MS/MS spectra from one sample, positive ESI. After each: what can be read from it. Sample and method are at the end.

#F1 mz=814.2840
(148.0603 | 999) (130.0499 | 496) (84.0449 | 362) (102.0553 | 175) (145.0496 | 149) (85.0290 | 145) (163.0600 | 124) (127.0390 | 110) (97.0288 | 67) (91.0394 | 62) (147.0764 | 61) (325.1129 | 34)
Small ions: 147.0764 C5H11N2O3+, 145.0496 C6H9O4+, 130.0499 C5H8NO3+, 127.0390 C6H7O3+, 102.0553 C4H8NO2+, 97.0288 C5H5O2+, 91.0394 C3H7O3+, 85.0290 C4H5O2+, 84.0449 C4H6NO+. Often a marker: 84.0449 (glutamate or glutamine fragment); isomers are possible. No confident formula. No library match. Retention 0.6 min.

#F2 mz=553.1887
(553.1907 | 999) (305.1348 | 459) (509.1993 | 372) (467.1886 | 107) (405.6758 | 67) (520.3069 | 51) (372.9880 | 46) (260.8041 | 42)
Neutral losses: CO2 to 509.1993, C3H2O3 to 467.1886. Ranked ion formulas (unconfirmed): C21H33N2O15+ (score 0.09, explains 64%). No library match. Retention 2.6 min.

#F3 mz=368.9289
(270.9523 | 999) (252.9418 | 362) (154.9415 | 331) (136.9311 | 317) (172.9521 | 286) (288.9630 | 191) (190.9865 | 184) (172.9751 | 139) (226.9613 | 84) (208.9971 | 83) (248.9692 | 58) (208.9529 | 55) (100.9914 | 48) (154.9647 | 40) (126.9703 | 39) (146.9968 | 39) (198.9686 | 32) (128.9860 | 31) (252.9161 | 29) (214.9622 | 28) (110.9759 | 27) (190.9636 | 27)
Reads as inorganic or metal-containing ion. (p = 0.65). Retention 0.8 min.

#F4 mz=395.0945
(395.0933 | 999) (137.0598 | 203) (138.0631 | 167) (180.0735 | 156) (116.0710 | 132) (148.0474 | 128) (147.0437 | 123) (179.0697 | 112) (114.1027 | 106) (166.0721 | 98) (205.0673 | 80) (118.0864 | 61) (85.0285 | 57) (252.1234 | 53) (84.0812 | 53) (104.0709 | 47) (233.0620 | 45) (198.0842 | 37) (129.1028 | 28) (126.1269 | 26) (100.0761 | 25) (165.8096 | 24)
Small ions: 166.0721 C6H8N5O+, 129.1028 C6H13N2O+, 118.0864 C5H12NO2+, 116.0710 C5H10NO2+, 114.1027 C5H12N3+, 104.0709 C4H10NO2+, 100.0761 C5H10NO+, 85.0285 C4H5O2+, 84.0812 C5H10N+. Often a marker: 84.0812 (lysine or pipecolate immonium); isomers are possible. No confident formula. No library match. Retention 0.6 min.

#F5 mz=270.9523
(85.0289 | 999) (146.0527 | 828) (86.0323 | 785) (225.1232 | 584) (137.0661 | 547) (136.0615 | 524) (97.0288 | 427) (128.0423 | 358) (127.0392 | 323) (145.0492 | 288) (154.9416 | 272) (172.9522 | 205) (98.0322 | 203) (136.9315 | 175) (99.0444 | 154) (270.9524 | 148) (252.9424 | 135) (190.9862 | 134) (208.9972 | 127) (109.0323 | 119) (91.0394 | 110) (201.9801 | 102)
Reads as inorganic or metal-containing ion. A better scan would help confirm this. (p = 0.78). Retention 0.8 min.

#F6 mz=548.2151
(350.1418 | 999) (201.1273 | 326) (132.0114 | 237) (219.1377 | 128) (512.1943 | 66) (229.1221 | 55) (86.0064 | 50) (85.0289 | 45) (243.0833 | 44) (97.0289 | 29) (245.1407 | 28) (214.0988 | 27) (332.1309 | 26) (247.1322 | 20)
Ranked ion formulas (unconfirmed): C24H38NO11S+ (score 0.13, explains 97%). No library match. Retention 2.6 min.

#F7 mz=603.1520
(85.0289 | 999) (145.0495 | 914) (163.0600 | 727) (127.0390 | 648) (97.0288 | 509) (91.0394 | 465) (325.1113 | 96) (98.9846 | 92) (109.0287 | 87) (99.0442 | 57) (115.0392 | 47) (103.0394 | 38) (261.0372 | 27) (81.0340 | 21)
Small ions: 127.0390 C6H7O3+, 109.0287 C6H5O2+, 99.0442 C5H7O2+, 97.0288 C5H5O2+, 91.0394 C3H7O3+, 85.0289 C4H5O2+. Ranked ion formulas (unconfirmed): C23H32NaO17+ (score 0.16, explains 97%). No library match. Retention 0.7 min.

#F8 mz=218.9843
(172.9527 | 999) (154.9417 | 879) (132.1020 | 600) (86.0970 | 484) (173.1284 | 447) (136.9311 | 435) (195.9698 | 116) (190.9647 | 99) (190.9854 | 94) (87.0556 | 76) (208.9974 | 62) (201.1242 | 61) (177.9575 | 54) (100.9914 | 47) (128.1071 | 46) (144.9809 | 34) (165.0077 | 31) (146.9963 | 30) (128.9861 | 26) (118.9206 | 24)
No confident formula. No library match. Retention 1.0 min.

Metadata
Source: Stachytarpheta cayennensis
Instrument: Q Exactive
Extract: methanol-water (4:1)
Latitude and longitude as deposited: 21.63 N, 158.05 W
Method: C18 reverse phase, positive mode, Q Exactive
Material: plant
Project: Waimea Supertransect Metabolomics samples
